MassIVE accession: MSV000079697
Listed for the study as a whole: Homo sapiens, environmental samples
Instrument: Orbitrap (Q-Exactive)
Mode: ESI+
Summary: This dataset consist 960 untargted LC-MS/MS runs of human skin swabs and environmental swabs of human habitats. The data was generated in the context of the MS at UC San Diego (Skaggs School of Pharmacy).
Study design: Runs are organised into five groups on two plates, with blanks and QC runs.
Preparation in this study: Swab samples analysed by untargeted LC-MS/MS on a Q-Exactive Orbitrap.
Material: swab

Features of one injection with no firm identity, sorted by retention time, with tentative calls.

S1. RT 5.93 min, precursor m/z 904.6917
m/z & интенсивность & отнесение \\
173.154 & 1.00 & C10H21O2+ \\
89.060 & 0.83 & C4H9O2+ \\
117.091 & 0.71 & C6H13O2+ \\
115.112 & 0.64 & C7H15O+ \\
85.102 & 0.37 & C6H13+ \\
133.086 & 0.26 &  \\
87.045 & 0.18 & C4H7O2+ \\
177.112 & 0.14 & C8H17O4+ \\
97.102 & 0.12 & C7H13+ \\
175.133 & 0.12 & C9H19O3+ \\
231.195 & 0.11 & C13H27O3+ \\
101.096 & 0.10 & C6H13O+ \\
174.157 & 0.10 &  \\
257.247 & 0.10 & C16H33O2+ \\
447.346 & 0.08 & C28H47O4+ \\
111.117 & 0.07 & C8H15+ \\
161.117 & 0.06 & C8H17O3+ \\
301.273 & 0.06 & C18H37O3+ \\
-> Best ion formula, uncertain: C46H98NO15+.
Ranked candidates for C46H94O15 [M+NH4]+: CCCCOCC(C)OCC(C)OCC(C)OCC(C)OCC(C)OCC(C)OCC(C)OCC(C)OCC(C)OCC(C)OCC(C)OCC(C)OCC(C)OCC(C)O, p=43%; CCCCOC(C)COC(C)COC(C)COC(C)COC(C)COC(C)COC(C)COC(C)COC(C)COC(C)COC(C)COC(C)COC(C)COC(C)CO, p=9%; none of these, p=48%

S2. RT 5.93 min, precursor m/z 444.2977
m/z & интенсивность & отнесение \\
89.060 & 1.00 & C4H9O2+ \\
151.096 & 0.89 & C6H15O4+ \\
347.315 & 0.64 & C20H43O4+ (loss of H3NO3S) \\
133.086 & 0.30 &  \\
348.319 & 0.18 &  \\
85.102 & 0.14 & C6H13+ \\
199.073 & 0.10 &  \\
152.100 & 0.07 &  \\
299.162 & 0.07 &  \\
107.071 & 0.06 & C4H11O3+ \\
90.063 & 0.05 &  \\
83.086 & 0.05 & C6H11+ \\
399.249 & 0.04 &  \\
285.279 & 0.03 &  \\
97.102 & 0.03 &  \\
101.096 & 0.03 &  \\
134.089 & 0.03 &  \\
-> [M+NH4]+ of C20H42O7S; probably 2-[2-(2-tetradecoxyethoxy)ethoxy]ethyl hydrogen sulfate, CCCCCCCCCCCCCCOCCOCCOCCOS(=O)(=O)O or a near isomer. Likely class: Organic sulfuric acids and derivatives.
Ranked candidates for C20H42O7S [M+NH4]+: 2-[2-(2-tetradecoxyethoxy)ethoxy]ethyl hydrogen sulfate, CCCCCCCCCCCCCCOCCOCCOCCOS(=O)(=O)O, p=72%; none of these, p=28%

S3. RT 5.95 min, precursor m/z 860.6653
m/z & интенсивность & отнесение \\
89.060 & 1.00 & C4H9O2+ \\
85.102 & 0.47 & C6H13+ \\
117.091 & 0.39 & C6H13O2+ \\
133.086 & 0.27 &  \\
87.045 & 0.18 & C4H7O2+ \\
257.247 & 0.15 & C16H33O2+ \\
177.112 & 0.14 & C8H17O4+ \\
97.102 & 0.11 & C7H13+ \\
301.273 & 0.09 & C18H37O3+ \\
111.117 & 0.09 & C8H15+ \\
161.117 & 0.07 & C8H17O3+ \\
99.117 & 0.07 & C7H15+ \\
213.221 & 0.06 & C14H29O+ \\
175.133 & 0.06 & C9H19O3+ \\
83.086 & 0.06 & C6H11+ \\
131.107 & 0.05 & C7H15O2+ \\
113.133 & 0.05 & C8H17+ \\
169.195 & 0.05 & C12H25+ \\
-> Tentatively CCCCCCCCCCCCCCCCCCOCCOCCOCCOCCOCCOCCOCCOCCOCCOCCOCCOCCOCCO or a related isomer (C44H90O14, [M+NH4]+). Likely class: Organooxygen compounds.

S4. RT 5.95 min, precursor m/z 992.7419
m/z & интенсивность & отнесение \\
131.107 & 1.00 & C7H15O2+ \\
89.060 & 0.58 & C4H9O2+ \\
117.091 & 0.33 & C6H13O2+ \\
133.086 & 0.24 &  \\
85.102 & 0.21 & C6H13+ \\
87.045 & 0.17 & C4H7O2+ \\
189.148 & 0.16 & C10H21O3+ \\
177.112 & 0.11 & C8H17O4+ \\
447.345 & 0.08 & C28H47O4+ \\
992.756 & 0.06 & C50H106NO17+ precursor \\
132.110 & 0.06 &  \\
175.133 & 0.06 & C9H19O3+ \\
97.102 & 0.06 & C7H13+ \\
115.077 & 0.05 &  \\
83.086 & 0.05 & C6H11+ \\
101.097 & 0.04 & C6H13O+ \\
161.119 & 0.04 &  \\
233.177 & 0.03 &  \\
-> Ion C50H106NO17+, likely [M+NH4]+ of C50H102O17; structure open. A better scan would help confirm this.
Ranked candidates for C50H102O17 [M+NH4]+: CCCCCCCCCCCCCCCCCCOCCOCCOCCOCCOCCOCCOCCOCCOCCOCCOCCOCCOCCOCCOCCOCCO, p=42%; CC(C)CCCCCCCCCCCCCCCOCCOCCOCCOCCOCCOCCOCCOCCOCCOCCOCCOCCOCCOCCOCCOCCO, p=4%; none of these, p=54%

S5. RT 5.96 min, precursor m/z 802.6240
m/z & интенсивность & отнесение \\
89.060 & 1.00 & C4H9O2+ \\
85.102 & 0.44 & C6H13+ \\
117.091 & 0.34 & C6H13O2+ \\
133.086 & 0.31 &  \\
87.045 & 0.20 & C4H7O2+ \\
177.112 & 0.16 & C8H17O4+ \\
97.102 & 0.12 & C7H13+ \\
83.086 & 0.08 & C6H11+ \\
285.279 & 0.08 & C18H37O2+ \\
111.117 & 0.07 & C8H15+ \\
161.117 & 0.07 & C8H17O3+ \\
99.117 & 0.06 & C7H15+ \\
329.304 & 0.05 & C20H41O3+ \\
113.133 & 0.05 & C8H17+ \\
90.063 & 0.05 &  \\
447.346 & 0.04 &  \\
131.107 & 0.04 & C7H15O2+ \\
221.138 & 0.04 & C10H21O5+ \\
-> Tentatively CCCCCCCCCCCCCCCCCOCCOCCOCCOCCOCCOCCOCCOCCOCCOCCOCCOCCO or a related isomer (C41H84O13, [M+NH4]+). Likely class: Organooxygen compounds.

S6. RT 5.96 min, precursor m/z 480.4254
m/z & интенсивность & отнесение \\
89.060 & 1.00 &  \\
85.102 & 0.77 & C6H13+ \\
271.263 & 0.33 &  \\
103.076 & 0.24 & C5H11O2+ \\
329.305 & 0.23 &  \\
97.102 & 0.21 & C7H13+ \\
87.081 & 0.21 & C5H11O+ \\
111.117 & 0.16 & C8H15+ \\
131.107 & 0.14 & C7H15O2+ \\
117.091 & 0.14 & C6H13O2+ \\
87.045 & 0.13 & C4H7O2+ \\
83.086 & 0.13 & C6H11+ \\
463.399 & 0.12 & C26H55O6+ (loss of NH3) \\
99.117 & 0.11 & C7H15+ \\
133.086 & 0.11 &  \\
147.101 & 0.10 & C7H15O3+ \\
113.133 & 0.07 & C8H17+ \\
125.133 & 0.07 & C9H17+ \\
-> Ion C26H58NO6+, likely [M+NH4]+ of C26H54O6; structure open. Likely class: Organooxygen compounds.
Ranked candidates for C26H54O6 [M+NH4]+: CCCCCCCCCCCCOCCOCC(C)OCC(C)OCC(C)OCC(C)O (in silico), p=10%; none of these, p=90%

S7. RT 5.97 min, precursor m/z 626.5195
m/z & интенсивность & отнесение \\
89.060 & 1.00 &  \\
85.102 & 0.79 & C6H13+ \\
301.273 & 0.29 & C18H37O3+ \\
117.091 & 0.23 & C6H13O2+ \\
97.102 & 0.20 & C7H13+ \\
99.117 & 0.15 & C7H15+ \\
111.117 & 0.14 & C8H15+ \\
175.133 & 0.14 & C9H19O3+ \\
133.086 & 0.13 &  \\
131.107 & 0.12 & C7H15O2+ \\
87.044 & 0.11 & C4H7O2+ \\
213.221 & 0.11 & C14H29O+ \\
271.262 & 0.10 & C17H35O2+ \\
83.086 & 0.10 & C6H11+ \\
169.195 & 0.10 & C12H25+ \\
113.133 & 0.10 & C8H17+ \\
177.112 & 0.09 &  \\
87.081 & 0.08 & C5H11O+ \\
-> Ion C33H72NO9+, likely [M+NH4]+ of C33H68O9; structure open. Likely class: Organooxygen compounds.
Ranked candidates for C33H68O9 [M+NH4]+: CCCCCCCCCCCCOCCOCCOCCOC(C)COC(C)COC(C)COC(C)COC(C)CO (in silico), p=8%; CCCCCCCCCCCCOCCOCCOCCOCC(C)OCC(C)OCC(C)OCC(C)OCC(C)O (in silico), p=3%; none of these, p=89%

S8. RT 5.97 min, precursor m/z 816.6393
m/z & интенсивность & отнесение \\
89.060 & 1.00 & C4H9O2+ \\
85.102 & 0.45 & C6H13+ \\
117.091 & 0.31 & C6H13O2+ \\
133.086 & 0.21 &  \\
257.247 & 0.18 & C16H33O2+ \\
87.045 & 0.15 & C4H7O2+ \\
177.112 & 0.14 & C8H17O4+ \\
97.102 & 0.10 & C7H13+ \\
301.273 & 0.08 & C18H37O3+ \\
99.117 & 0.08 & C7H15+ \\
111.117 & 0.08 & C8H15+ \\
131.107 & 0.07 & C7H15O2+ \\
161.117 & 0.06 & C8H17O3+ \\
83.086 & 0.06 & C6H11+ \\
113.133 & 0.05 & C8H17+ \\
175.133 & 0.05 & C9H19O3+ \\
169.195 & 0.05 & C12H25+ \\
213.221 & 0.05 & C14H29O+ \\
-> Tentatively CCCCCCCCCCCCCOCCOCCOCCOCCOCCOCCOCCOCCOCCOCCOCCOCCOCCCCC or a related isomer (C42H86O13, [M+NH4]+).
